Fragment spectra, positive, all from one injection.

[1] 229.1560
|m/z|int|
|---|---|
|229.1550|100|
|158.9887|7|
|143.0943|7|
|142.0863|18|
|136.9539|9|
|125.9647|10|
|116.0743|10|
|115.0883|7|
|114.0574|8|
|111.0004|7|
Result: Ion formula C11H21N2O3+; adduct and structure open. A better scan would help confirm this. Elutes at 0.9 min.

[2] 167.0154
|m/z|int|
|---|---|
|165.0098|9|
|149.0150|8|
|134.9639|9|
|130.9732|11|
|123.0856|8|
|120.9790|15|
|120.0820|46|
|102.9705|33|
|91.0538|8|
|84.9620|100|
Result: Likely iron adduct ion: FeC7H11O+. A better scan would help confirm this. Elutes at 1.1 min.

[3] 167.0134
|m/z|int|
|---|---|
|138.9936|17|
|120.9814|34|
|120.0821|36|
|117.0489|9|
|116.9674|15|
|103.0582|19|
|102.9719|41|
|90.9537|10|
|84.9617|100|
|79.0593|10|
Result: Likely inorganic or metal-containing ion. Elutes at 1.2 min.

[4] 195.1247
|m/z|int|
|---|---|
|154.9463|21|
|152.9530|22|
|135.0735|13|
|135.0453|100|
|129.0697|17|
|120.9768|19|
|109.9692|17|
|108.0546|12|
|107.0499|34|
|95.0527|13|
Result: No confident formula. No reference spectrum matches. Elutes at 1.3 min.

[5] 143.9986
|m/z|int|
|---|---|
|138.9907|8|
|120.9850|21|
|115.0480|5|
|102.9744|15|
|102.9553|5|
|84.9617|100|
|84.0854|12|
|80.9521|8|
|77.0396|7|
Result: Likely inorganic or metal-containing ion. Elutes at 1.3 min.

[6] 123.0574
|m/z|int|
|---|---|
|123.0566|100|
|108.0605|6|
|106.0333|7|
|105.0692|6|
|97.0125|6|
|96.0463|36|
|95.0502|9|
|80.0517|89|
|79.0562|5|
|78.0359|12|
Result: Neutral losses: HCN to 96.0463, HNCO to 80.0517, CH3NO to 78.0359. Low-mass fragments fit 95.0502 C6H7O+. No confident formula. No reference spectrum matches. Elutes at 1.4 min.

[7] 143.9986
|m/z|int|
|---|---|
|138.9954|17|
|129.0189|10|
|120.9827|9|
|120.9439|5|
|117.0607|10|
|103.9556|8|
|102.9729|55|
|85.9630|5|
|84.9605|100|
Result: Likely inorganic or metal-containing ion. Elutes at 1.8 min.

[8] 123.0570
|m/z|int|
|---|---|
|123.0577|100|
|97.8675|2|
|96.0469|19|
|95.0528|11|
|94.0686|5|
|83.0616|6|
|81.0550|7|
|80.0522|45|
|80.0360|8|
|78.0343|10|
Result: Neutral losses: HCN to 96.0469, HNCO to 80.0522. Low-mass fragments fit 78.0343 C5H4N+. No confident formula. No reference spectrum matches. Elutes at 2.0 min.

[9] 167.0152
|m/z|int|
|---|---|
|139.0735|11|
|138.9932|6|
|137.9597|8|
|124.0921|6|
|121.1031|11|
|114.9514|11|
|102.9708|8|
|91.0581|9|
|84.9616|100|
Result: Likely inorganic or metal-containing ion. A better scan would help confirm this. Elutes at 2.1 min.

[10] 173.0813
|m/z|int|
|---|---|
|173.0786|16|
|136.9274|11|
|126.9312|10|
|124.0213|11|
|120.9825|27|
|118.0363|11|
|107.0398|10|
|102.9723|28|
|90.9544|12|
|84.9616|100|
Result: Likely inorganic or metal-containing ion. Elutes at 2.1 min.

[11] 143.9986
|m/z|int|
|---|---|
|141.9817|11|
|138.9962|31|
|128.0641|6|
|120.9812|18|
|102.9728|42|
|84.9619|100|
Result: Likely inorganic or metal-containing ion. Elutes at 2.2 min.

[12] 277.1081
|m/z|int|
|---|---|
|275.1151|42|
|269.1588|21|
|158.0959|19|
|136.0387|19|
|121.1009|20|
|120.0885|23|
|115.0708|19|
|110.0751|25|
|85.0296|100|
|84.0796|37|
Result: Low-mass fragments fit 158.0959 C11H12N+, 121.1009 C9H13+. No confident formula. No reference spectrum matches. Elutes at 2.3 min.

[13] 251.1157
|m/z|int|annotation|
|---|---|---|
|251.1159|31|C11H15N4O3+ precursor|
|175.0629|11|C10H9NO2+•|
|150.0563|7||
|137.0981|6||
|137.0471|100|C7H7NO2+•|
|136.0588|10||
|131.0857|6||
|122.0345|5|C5H4N3O+|
|121.0340|7||
|110.0351|12|C4H4N3O+|
Result: Ion C11H15N4O3+, likely [M+H]+ of C11H14N4O3; structure open. A better scan would help confirm this. Elutes at 2.3 min.

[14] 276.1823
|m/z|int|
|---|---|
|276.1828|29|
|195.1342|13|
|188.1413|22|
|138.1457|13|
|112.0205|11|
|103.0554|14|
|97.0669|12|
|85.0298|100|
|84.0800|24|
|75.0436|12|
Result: Ion formula C13H26NO5+; adduct and structure open. A better scan would help confirm this. Elutes at 2.3 min.

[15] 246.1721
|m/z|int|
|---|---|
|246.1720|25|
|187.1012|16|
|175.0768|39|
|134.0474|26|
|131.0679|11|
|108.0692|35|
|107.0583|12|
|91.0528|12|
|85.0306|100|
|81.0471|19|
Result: No confident formula. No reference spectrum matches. Elutes at 2.3 min.

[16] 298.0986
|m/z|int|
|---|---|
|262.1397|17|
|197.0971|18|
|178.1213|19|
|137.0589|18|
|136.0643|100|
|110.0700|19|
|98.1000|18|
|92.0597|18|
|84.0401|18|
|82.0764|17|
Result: Ion formula C11H16N5O3S+; adduct and structure open. A better scan would help confirm this. Elutes at 2.3 min.

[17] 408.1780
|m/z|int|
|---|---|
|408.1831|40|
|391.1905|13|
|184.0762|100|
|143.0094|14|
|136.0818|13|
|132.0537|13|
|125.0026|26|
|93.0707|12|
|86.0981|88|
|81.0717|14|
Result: Low-mass fragments fit 93.0707 C7H9+. No confident formula. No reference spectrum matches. Elutes at 2.3 min.

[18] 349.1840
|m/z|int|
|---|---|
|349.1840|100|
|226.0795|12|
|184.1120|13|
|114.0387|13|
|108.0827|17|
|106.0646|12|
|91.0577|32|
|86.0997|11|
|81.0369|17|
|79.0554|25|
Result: Low-mass fragments fit 106.0646 C7H8N+, 79.0554 C6H7+. No confident formula. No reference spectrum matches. Elutes at 2.3 min.

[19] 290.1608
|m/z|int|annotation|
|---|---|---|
|290.1576|15|C13H24NO6+ precursor|
|137.0477|100|C7H7NO2+•|
|136.0641|30||
|125.0620|16||
|111.0451|22|C6H7O2+|
|110.0371|16|C6H6O2+•|
|109.0650|15|C7H9O+|
|93.0728|21||
|81.0731|21||
|79.0549|20|C6H7+|
Result: Ion formula probably C13H24NO6+. A better scan would help confirm this. Elutes at 2.4 min.

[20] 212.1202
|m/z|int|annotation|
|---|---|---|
|212.1220|22|C12H19ClN+ precursor|
|207.1499|9||
|159.0528|12||
|130.0433|12||
|121.0434|10||
|119.0630|100|C6H12Cl+ (loss of C6H7N)|
|105.0469|50|C5H10Cl+|
|95.0511|38||
|94.0658|31|C6H8N+|
|93.0716|10||
Result: Ion formula probably C12H19ClN+. Elutes at 2.4 min.
Candidates for C12H18ClN [M+H]+, with the chance of each: Mefenorex, CC(Cc1ccccc1)NCCCCl, p=10%; other, p=90%

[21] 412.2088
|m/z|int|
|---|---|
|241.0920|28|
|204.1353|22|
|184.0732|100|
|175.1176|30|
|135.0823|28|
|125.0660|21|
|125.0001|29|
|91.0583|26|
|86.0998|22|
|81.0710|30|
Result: Ion formula probably C17H35NO8P+. A better scan would help confirm this. Elutes at 2.4 min.

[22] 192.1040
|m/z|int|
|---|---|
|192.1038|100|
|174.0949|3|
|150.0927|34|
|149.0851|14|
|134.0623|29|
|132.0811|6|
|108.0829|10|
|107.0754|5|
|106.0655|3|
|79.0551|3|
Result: Neutral losses: C2H2O to 150.0927. Low-mass fragments fit 132.0811 C9H10N+, 106.0655 C7H8N+, 79.0551 C6H7+. No confident formula. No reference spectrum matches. Elutes at 2.4 min.

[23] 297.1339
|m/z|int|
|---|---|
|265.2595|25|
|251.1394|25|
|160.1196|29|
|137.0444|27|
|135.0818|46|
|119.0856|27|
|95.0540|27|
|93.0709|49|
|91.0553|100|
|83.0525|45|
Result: Ion C15H21O6+, likely [M+H]+ of C15H20O6; structure open. Much of the strong signal is not assigned to this ion. Elutes at 2.4 min.

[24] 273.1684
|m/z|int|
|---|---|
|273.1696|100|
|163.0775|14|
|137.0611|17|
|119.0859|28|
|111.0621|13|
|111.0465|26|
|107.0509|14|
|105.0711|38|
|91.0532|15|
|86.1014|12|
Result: Low-mass fragments fit 119.0859 C9H11+. No confident formula. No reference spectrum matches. Elutes at 2.4 min.

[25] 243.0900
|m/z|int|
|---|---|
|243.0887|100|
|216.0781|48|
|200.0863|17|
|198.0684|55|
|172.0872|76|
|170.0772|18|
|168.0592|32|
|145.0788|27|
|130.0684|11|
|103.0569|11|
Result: [M+H]+ of C12H10N4O2, probably lumichrome, Cc1cc2nc3[nH]c(=O)[nH]c(=O)c3nc2cc1C. Elutes at 2.4 min.

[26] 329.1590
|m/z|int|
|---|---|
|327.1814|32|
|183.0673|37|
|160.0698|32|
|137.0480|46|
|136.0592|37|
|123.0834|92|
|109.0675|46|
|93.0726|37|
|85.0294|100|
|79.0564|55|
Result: Ion formula probably C16H25O7+. Much of the strong signal is not assigned to this ion. Elutes at 2.4 min.

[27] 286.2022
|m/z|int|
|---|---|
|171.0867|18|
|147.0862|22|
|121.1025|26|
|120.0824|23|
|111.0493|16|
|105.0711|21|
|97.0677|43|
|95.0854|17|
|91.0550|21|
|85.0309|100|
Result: Ion formula probably C15H28NO4+. Much of the strong signal is not assigned to this ion. Elutes at 2.5 min.

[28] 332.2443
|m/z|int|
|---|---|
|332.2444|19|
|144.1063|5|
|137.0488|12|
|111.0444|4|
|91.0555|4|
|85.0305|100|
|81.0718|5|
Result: Ion formula C17H34NO5+; adduct and structure open. A better scan would help confirm this. Much of the strong signal is not assigned to this ion. Elutes at 2.5 min.

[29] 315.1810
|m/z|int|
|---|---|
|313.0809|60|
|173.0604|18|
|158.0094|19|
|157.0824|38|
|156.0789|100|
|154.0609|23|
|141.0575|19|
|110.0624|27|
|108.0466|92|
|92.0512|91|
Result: Ion formula probably C16H27O6+. This spectrum alone may not be enough to confirm it. Much of the strong signal is not assigned to this ion. Elutes at 2.5 min.

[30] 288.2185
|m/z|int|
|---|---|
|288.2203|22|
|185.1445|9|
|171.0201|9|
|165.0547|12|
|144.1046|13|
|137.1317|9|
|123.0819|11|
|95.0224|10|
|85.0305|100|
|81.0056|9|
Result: Ion formula probably C15H30NO4+. A better scan would help confirm this. Much of the strong signal is not assigned to this ion. Elutes at 2.5 min.

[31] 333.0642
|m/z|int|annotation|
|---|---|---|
|333.0686|47||
|331.2064|6||
|138.0528|11||
|137.0477|100|C7H7NO2+•|
|110.0381|7||
|107.0867|6|C8H11+|
|91.0548|7|C7H7+|
|85.0305|21||
|80.0617|6||
|79.0572|13||
Result: [M+Na]+ of C12H14N4O4S; best candidate, uncertain: Sulfadimethoxine, COc1cc(NS(=O)(=O)c2ccc(N)cc2)nc(OC)n1. Class: Benzene and substituted derivatives. This ion alone may not settle the call. Elutes at 2.5 min.

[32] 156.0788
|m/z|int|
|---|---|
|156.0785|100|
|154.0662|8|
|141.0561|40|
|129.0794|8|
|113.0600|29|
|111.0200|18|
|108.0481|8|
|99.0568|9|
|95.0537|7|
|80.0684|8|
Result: Neutral losses: C2H7N to 111.0200. No confident formula. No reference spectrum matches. Elutes at 2.5 min.

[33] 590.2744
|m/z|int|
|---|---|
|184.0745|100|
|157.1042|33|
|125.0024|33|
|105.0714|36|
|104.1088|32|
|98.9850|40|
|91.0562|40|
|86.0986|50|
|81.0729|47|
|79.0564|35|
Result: No confident formula. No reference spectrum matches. Elutes at 2.5 min.

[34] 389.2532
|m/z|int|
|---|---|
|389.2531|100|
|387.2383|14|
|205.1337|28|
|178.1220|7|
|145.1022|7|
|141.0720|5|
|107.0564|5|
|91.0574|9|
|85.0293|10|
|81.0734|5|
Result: Low-mass fragments fit 145.1022 C11H13+, 85.0293 C4H5O2+. No confident formula. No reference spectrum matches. Elutes at 2.5 min.

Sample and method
Organism: Mus musculus
Mass spectrometer: maXis
Material: heart tissue
Health: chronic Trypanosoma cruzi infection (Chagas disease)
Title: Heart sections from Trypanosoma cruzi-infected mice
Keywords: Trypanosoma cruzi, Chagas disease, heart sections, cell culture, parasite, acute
